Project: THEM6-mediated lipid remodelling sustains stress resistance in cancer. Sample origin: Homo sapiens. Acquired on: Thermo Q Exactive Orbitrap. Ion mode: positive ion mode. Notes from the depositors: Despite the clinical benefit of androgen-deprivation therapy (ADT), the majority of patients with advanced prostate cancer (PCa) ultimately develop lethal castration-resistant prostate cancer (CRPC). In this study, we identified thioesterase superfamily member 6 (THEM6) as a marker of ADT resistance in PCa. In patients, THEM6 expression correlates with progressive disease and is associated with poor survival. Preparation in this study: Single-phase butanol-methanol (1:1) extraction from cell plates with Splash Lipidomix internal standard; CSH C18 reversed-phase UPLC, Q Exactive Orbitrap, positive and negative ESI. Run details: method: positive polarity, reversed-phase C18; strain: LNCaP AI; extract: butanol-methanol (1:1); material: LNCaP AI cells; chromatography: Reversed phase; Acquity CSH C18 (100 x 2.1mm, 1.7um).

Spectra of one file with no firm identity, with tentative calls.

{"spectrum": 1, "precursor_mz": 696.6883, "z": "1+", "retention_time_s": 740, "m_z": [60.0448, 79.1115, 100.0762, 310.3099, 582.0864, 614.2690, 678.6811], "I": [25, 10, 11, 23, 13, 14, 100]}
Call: Fragments with one fitting formula: 100.0762 C5H10NO+, 60.0448 C2H6NO+.

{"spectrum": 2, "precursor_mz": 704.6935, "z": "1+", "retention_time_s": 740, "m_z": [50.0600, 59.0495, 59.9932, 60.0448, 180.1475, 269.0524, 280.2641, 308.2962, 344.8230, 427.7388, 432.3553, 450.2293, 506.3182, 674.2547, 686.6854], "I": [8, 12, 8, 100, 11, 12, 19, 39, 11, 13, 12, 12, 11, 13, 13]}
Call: Candidate ion formulas, none certain: C46H90NO3+ (40% of fragment height). If right, neutral C46H89NO3, [M+H]+. Under C46H90NO3+: main product ions: 308.2962 C20H38NO+, 280.2641 C18H34NO+, 60.0448 C2H6NO+, 59.0495 C3H7O+.

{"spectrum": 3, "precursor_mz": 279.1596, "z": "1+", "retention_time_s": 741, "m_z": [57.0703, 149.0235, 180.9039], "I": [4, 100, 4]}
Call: C16H23O4+; most likely C16H22O4 as [M+H]+. No structure assigned. Class: Benzene and substituted derivatives.
Annotated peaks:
  57.0703 = C4H9+
  149.0235 = C8H5O3+
Ranked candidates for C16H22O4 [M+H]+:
  47% Dibutyl phthalate, CCCCOC(=O)c1ccccc1C(=O)OCCCC
  9% Octyl hydrogen phthalate, CCCCCCCCOC(=O)c1ccccc1C(=O)O
  6% Diisobutyl phthalate, CC(C)COC(=O)c1ccccc1C(=O)OCC(C)C
  4% Butyl isobutyl phthalate, CCCCOC(=O)c1ccccc1C(=O)OCC(C)C
  34% something else

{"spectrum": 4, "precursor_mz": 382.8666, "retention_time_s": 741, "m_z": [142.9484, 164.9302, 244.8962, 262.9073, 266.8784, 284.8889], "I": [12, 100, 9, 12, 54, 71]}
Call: Likely inorganic or metal-containing ion.

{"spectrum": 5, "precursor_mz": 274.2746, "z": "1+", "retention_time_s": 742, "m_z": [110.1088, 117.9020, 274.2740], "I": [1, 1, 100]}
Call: Ion formula probably C16H36NO2+. A better scan would help confirm this.

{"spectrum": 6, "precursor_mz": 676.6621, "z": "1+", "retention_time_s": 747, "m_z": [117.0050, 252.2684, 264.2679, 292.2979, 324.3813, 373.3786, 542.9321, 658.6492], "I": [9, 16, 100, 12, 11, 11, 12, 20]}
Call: Tentatively the lipid Cer 44:2;O2 (C44H85NO3, [M+H]+).
Annotated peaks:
  252.2684 = C17H34N+
  264.2679 = C18H34N+
  658.6492 = C44H84NO2+

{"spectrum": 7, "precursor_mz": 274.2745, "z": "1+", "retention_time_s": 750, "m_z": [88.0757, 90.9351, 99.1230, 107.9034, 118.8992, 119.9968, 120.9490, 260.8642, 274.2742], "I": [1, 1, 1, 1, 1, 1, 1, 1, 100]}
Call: Ion formula probably C16H36NO2+.

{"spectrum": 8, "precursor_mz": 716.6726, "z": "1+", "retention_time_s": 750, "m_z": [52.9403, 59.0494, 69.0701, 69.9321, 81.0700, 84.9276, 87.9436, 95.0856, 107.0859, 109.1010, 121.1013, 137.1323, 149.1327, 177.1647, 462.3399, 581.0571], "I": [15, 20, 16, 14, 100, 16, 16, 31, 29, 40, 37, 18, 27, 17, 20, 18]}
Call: Candidate ion formulas, none certain: C50H86NO+ (70% of fragment height). If right, neutral C50H82O, [M+NH4]+. Under C50H86NO+: main product ions: 177.1647 C13H21+, 149.1327 C11H17+, 137.1323 C10H17+, 121.1013 C9H13+, 109.1010 C8H13+, 107.0859 C8H11+, 95.0856 C7H11+, 81.0700 C6H9+, 69.0701 C5H9+, 59.0494 C3H7O+.

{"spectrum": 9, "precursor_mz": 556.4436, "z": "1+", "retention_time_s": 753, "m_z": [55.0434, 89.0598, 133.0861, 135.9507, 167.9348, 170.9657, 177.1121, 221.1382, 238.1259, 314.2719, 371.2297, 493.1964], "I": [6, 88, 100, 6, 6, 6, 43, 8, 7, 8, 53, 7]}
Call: Likely Octaethylene glycol monododecyl ether, CCCCCCCCCCCCOCCOCCOCCOCCOCCOCCOCCOCCO or a close isomer (C28H58O9, [M+NH4]+). Class: Organooxygen compounds.
Annotated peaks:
  89.0598 = C4H9O2+
  133.0861 = C6H13O3+
  177.1121 = C8H17O4+
  221.1382 = C10H21O5+
Ranked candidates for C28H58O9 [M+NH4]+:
  74% Octaethylene glycol monododecyl ether, CCCCCCCCCCCCOCCOCCOCCOCCOCCOCCOCCOCCO
  26% something else

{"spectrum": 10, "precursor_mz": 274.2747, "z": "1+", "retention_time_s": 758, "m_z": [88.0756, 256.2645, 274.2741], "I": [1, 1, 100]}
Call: Ion formula probably C16H36NO2+. A better scan would help confirm this.
Annotated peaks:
  88.0756 = C4H10NO+
  256.2645 = C16H34NO+
  274.2741 = C16H36NO2+ precursor
Ranked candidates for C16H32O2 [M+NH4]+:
  24% Palmitic acid, CCCCCCCCCCCCCCCC(=O)O
  76% something else

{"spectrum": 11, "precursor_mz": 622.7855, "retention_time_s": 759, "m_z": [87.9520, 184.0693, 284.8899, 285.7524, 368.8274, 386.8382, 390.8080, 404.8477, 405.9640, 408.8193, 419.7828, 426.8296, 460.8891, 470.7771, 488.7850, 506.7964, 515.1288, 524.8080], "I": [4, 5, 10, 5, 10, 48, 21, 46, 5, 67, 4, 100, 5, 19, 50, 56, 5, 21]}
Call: Likely inorganic or metal-containing ion.

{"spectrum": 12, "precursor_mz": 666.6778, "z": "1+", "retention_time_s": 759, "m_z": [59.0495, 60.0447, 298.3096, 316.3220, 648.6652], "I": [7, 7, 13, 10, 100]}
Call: Probably Cer 43:0;O2, C43H87NO3, as [M+H]+.
Annotated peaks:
  59.0495 = C3H7O+
  60.0447 = C2H6NO+
  298.3096 = C19H40NO+
  316.3220 = C19H42NO2+
  648.6652 = C43H86NO2+

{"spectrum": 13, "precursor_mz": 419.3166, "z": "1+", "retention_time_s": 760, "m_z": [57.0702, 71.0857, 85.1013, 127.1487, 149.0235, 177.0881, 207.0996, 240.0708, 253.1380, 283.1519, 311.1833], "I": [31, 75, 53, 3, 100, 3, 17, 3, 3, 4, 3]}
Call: Candidate ion formulas, none certain: C26H43O4+ (59% of fragment height). If right, neutral C26H42O4, [M+H]+. Under C26H43O4+: peaks explained: 149.0235 C8H5O3+, 85.1013 C6H13+, 71.0857 C5H11+, 57.0702 C4H9+.

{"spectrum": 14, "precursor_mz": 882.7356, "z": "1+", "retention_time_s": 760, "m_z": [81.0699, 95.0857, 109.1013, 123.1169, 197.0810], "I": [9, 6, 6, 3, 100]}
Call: [M+NH4]+ of C59H92O4, probably Ubiquinol, COc1c(O)c(C)c(CC=C(C)CCC=C(C)CCC=C(C)CCC=C(C)CCC=C(C)CCC=C(C)CCC=C(C)CCC=C(C)CCC=C(C)CCC=C(C)C)c(O)c1OC. Class: Prenol lipids.
Annotated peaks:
  81.0699 = C6H9+
  95.0857 = C7H11+
  109.1013 = C8H13+
  197.0810 = C10H13O4+ (piece *Cc1c(C)c(O)c(OC)c(OC)c1O)
Ranked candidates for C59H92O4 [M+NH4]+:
  74% Ubiquinol, COc1c(O)c(C)c(CC=C(C)CCC=C(C)CCC=C(C)CCC=C(C)CCC=C(C)CCC=C(C)CCC=C(C)CCC=C(C)CCC=C(C)CCC=C(C)C)c(O)c1OC
  26% something else

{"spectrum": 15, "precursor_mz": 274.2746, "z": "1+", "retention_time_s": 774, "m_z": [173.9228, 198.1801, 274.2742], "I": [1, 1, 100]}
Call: Ion formula probably C16H36NO2+. A better scan would help confirm this.

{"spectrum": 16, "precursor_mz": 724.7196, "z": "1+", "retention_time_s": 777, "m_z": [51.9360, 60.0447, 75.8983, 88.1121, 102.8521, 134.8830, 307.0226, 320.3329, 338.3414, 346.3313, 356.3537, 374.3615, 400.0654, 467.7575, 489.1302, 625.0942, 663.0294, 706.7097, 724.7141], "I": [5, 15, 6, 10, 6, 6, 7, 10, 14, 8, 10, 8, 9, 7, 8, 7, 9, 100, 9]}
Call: Tentatively the lipid Cer 46:0;O3 (C46H93NO4, [M+H]+).
Annotated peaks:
  60.0447 = C2H6NO+
  88.1121 = C5H14N+
  320.3329 = C22H42N+
  338.3414 = C22H44NO+
  346.3313 = C20H44NO3+
  356.3537 = C22H46NO2+
  374.3615 = C22H48NO3+
  706.7097 = C46H92NO3+
  724.7141 = C46H94NO4+ precursor
